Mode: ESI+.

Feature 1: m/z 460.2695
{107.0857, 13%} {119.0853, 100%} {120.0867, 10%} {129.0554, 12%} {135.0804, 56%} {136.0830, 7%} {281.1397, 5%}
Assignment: By mass alone: 135.0804 C9H11O+, 129.0554 C6H9O3+, 119.0853 C9H11+, 107.0857 C8H11+. Observed at 380 s.

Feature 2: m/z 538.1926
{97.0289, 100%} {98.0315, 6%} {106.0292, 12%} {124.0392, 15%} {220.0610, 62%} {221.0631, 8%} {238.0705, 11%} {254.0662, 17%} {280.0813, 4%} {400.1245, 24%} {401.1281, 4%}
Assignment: Tentatively O=C(OCC1(O)COC(OC2C(Oc3ccc(CCO)cc3)OC(CO)C(O)C2O)C1O)c1cccnc1 or a related isomer (C25H31NO12, [M+H]+). Likely class: Organooxygen compounds. (p = 0.56). Observed at 219 s.
Assigned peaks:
  97.0289 C5H5O2+
  106.0292 C6H4NO+
  124.0392 C6H6NO2+
  220.0610 C11H10NO4+
  238.0705 C11H12NO5+
  254.0662 C11H12NO6+
  280.0813 C13H14NO6+
  400.1245 C17H22NO10+
Candidates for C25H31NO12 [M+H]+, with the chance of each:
  0.56 O=C(OCC1(O)COC(OC2C(Oc3ccc(CCO)cc3)OC(CO)C(O)C2O)C1O)c1cccnc1
  0.08 O=C(OCC1(O)COC(OC2C(Oc3ccc(CCO)cc3)OC(CO)C(O)C2O)C1O)c1ccccn1
  0.36 none of these

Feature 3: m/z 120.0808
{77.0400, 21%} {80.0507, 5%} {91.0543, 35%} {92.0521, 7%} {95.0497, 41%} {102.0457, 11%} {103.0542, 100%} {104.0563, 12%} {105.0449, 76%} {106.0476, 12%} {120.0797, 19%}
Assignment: Ion formula C8H10N+; adduct and structure open. A better scan would help confirm this. Observed at 30 s.

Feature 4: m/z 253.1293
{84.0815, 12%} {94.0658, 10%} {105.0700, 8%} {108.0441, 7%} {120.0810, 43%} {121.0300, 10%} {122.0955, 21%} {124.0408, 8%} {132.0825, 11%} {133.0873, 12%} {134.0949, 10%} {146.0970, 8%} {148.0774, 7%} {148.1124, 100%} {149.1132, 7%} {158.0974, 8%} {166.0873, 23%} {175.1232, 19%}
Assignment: Ion formula probably C11H17N4O3+. A better scan would help confirm this. (p = 0.70). Observed at 47 s.
Assigned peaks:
  84.0815 C5H10N+
  94.0658 C6H8N+
  105.0700 C8H9+
  108.0441 C6H6NO+
  120.0810 C8H10N+
  146.0970 C10H12N+
  148.1124 C10H14N+
  166.0873 C9H12NO2+

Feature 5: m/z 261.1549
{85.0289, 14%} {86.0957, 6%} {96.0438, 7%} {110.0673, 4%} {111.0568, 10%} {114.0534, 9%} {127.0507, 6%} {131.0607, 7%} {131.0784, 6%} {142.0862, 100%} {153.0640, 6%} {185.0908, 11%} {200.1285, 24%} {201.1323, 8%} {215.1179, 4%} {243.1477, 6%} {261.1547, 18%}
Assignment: By mass alone: 142.0862 C7H12NO2+, 127.0507 C5H7N2O2+. Observed at 26 s.

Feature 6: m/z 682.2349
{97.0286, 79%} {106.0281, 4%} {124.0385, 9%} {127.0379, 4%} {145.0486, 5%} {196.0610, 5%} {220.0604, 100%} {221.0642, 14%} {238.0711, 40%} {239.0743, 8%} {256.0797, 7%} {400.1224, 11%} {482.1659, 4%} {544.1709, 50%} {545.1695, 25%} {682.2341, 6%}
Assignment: Ion C31H40NO16+, likely [M+H]+ of C31H39NO16; structure open. (p = 0.81). Observed at 237 s.
Assigned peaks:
  97.0286 C5H5O2+
  106.0281 C6H4NO+
  196.0610 C9H10NO4+
  220.0604 C11H10NO4+
  238.0711 C11H12NO5+
  482.1659 C22H28NO11+
  545.1695 C30H27NO9+•
  682.2341 precursor

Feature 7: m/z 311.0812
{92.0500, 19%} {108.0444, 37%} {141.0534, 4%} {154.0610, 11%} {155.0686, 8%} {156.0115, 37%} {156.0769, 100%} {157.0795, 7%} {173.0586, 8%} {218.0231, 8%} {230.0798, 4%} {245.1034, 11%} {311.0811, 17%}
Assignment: [M+H]+ of C12H14N4O4S, probably Sulfadimethoxine, COc1cc(NS(=O)(=O)c2ccc(N)cc2)nc(OC)n1. Likely class: Benzene and substituted derivatives. (p = 0.79). Observed at 263 s.
Assigned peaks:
  92.0500 C6H6N+ from *c1ccc(N)cc1
  108.0444 C6H6NO+
  154.0610 C6H8N3O2+ from *Nc1cc(OC)nc(OC)n1
  156.0115 C6H6NO2S+ from *S(=O)(=O)c1ccc(N)cc1
  156.0769 C6H10N3O2+ from *Nc1cc(OC)nc(OC)n1
  218.0231 C6H8N3O4S+ from *S(=O)(=O)Nc1cc(OC)nc(OC)n1
  245.1034 C12H13N4O2+
  311.0811 precursor
Candidates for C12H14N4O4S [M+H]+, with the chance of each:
  0.79 Sulfadimethoxine, COc1cc(NS(=O)(=O)c2ccc(N)cc2)nc(OC)n1
  0.09 sulphamoprine, COc1cc(OC)nc(NS(=O)(=O)c2ccc(N)cc2)n1
  0.05 Sulfadoxine, COc1ncnc(NS(=O)(=O)c2ccc(N)cc2)c1OC
  0.07 none of these

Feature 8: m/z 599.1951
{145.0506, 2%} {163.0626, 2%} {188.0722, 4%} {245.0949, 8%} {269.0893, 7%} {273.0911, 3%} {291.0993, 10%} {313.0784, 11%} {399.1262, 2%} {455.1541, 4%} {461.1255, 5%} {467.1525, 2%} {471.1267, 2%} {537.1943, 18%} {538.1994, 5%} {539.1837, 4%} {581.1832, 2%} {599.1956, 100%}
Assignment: Ion C25H36NaO15+, likely [M+Na]+ of C25H36O15; structure open. A better scan would help confirm this. (p = 0.74). Observed at 214 s.
Assigned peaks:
  145.0506 C6H9O4+
  273.0911 C19H13O2+
  399.1262 C16H24NaO10+
  461.1255 C17H26NaO13+
  467.1525 C20H28NaO11+
  537.1943 C24H34NaO12+
  581.1832 C25H34NaO14+
  599.1956 precursor
Candidates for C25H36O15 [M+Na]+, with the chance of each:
  0.15 CC(O)(CC(=O)O)CC(=O)OCC1OC(OCCc2ccc(O)cc2)C(OC2OCC(O)(CO)C2O)C(O)C1O
  0.85 none of these

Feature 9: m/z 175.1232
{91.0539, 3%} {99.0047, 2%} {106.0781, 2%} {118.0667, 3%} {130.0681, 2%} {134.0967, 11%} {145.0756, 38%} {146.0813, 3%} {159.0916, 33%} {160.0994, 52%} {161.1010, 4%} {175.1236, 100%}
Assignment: Ion C11H15N2+, likely [M+H]+ of C11H14N2; structure open. (p = 0.88). Observed at 199 s.
Assigned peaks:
  91.0539 C7H7+
  134.0967 C9H12N+
  145.0756 C9H9N2+
  159.0916 C10H11N2+
  160.0994 C10H12N2+•
  175.1236 precursor
Candidates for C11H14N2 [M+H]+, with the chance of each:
  0.24 1,2,5,6-tetramethylbenzimidazole, Cc1cc2nc(C)n(C)c2cc1C
  0.76 none of these

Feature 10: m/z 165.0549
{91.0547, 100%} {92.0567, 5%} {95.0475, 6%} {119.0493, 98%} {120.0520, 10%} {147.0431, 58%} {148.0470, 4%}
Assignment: Ion formula C9H9O3+; adduct and structure open. Likely class: Cinnamic acids and derivatives. A better scan would help confirm this. (p = 0.98). Observed at 194 s.
Assigned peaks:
  91.0547 C7H7+
  119.0493 C8H7O+

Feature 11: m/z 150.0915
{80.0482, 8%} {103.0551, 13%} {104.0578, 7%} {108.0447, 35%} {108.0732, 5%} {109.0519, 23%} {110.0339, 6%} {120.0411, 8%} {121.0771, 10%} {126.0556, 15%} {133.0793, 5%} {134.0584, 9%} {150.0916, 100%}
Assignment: Ion formula C9H12NO+; adduct and structure open. A better scan would help confirm this. Observed at 29 s.

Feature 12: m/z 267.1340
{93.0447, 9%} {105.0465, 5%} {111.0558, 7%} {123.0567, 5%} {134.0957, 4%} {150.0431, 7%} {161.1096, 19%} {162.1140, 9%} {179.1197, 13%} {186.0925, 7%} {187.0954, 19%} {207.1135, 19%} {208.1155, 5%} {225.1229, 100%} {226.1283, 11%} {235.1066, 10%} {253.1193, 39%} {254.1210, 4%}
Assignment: Ion formula probably C13H19N2O4+. The call may need more than this one scan. (p = 0.79). Observed at 265 s.
Assigned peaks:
  93.0447 C5H5N2+
  111.0558 C5H7N2O+
  134.0957 C9H12N+
  186.0925 C12H12NO+
  207.1135 C11H15N2O2+
  225.1229 C11H17N2O3+
  253.1193 C12H17N2O4+
Candidates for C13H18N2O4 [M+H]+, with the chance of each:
  0.14 COC(=O)c1cc(NC(CC(C)C)C(=O)O)ccn1
  0.12 COC(=O)c1ccc(NC(CC(C)C)C(=O)O)cn1 (in silico)
  0.74 none of these

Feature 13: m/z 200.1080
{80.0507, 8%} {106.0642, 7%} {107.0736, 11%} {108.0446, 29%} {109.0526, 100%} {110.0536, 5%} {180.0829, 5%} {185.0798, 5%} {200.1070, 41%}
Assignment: Tentatively 3-(4-methylanilino)phenol, Cc1ccc(Nc2cccc(O)c2)cc1 or a related isomer (C13H13NO, [M+H]+). Likely class: Benzene and substituted derivatives. (p = 0.51). Observed at 335 s.
Assigned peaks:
  107.0736 C7H9N+•
  108.0446 C6H6NO+
  109.0526 C6H7NO+•
  200.1070 precursor

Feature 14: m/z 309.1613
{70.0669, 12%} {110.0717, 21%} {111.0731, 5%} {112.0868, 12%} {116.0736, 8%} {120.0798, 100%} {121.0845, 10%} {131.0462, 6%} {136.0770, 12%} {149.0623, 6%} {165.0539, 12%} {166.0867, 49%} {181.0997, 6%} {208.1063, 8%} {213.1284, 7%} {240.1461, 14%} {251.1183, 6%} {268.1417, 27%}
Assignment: No annotation. Observed at 28 s.

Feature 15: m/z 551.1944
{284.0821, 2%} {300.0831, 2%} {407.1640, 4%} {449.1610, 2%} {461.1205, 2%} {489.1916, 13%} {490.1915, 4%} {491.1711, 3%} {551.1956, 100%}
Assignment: Formula candidates: C26H30F3N4O4S+ (100% of fragment height). Observed at 181 s.

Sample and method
Source given for the study: food metagenome
MS platform: maXis
Sample: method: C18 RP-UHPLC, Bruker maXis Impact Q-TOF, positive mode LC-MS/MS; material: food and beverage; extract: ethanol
Study: Global Foodomics dataset 3500
MassIVE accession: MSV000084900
